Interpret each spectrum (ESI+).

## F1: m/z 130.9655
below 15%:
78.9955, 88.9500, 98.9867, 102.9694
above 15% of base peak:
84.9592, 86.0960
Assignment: Reads as inorganic or metal-containing ion. Estimated probability 0.80. tR 49 s.

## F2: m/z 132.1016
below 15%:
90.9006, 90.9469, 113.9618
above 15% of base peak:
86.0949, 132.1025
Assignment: Tentative composition C6H14NO2+. This scan alone may not settle the call. tR 312 s.

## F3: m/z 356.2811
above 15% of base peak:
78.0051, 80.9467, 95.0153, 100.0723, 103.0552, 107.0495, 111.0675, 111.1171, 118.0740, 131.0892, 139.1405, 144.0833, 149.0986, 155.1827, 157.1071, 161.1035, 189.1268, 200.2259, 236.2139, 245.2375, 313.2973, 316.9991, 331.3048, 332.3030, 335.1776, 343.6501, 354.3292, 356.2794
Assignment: Low-mass fragments fit 111.1171 C8H15+, 107.0495 C7H7O+. tR 417 s.

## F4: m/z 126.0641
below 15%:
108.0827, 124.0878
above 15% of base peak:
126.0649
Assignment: Tentative composition C5H8N3O+. tR 516 s.

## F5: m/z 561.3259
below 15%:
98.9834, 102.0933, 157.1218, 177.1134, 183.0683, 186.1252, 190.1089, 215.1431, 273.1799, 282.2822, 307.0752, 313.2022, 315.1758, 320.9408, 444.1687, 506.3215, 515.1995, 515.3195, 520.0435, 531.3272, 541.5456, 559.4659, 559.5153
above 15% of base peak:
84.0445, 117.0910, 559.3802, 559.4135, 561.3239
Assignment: Precursor loses CH2O2 to 515.3195. Low-mass fragments fit 117.0910 C6H13O2+, 84.0445 C4H6NO+. Often a marker: 84.0445 (glutamate or glutamine fragment); isomers are possible. tR 535 s.

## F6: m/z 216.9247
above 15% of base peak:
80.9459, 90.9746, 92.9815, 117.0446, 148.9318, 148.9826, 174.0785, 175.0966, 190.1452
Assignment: Likely salt cluster ion: C2O2ClF3Na3+. This scan alone may not settle the call. Estimated probability 0.89. tR 585 s.

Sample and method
Instrument: maXis
Study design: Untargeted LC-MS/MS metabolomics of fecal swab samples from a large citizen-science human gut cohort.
Run type: blank
Data set: AmericanGut3K dataset
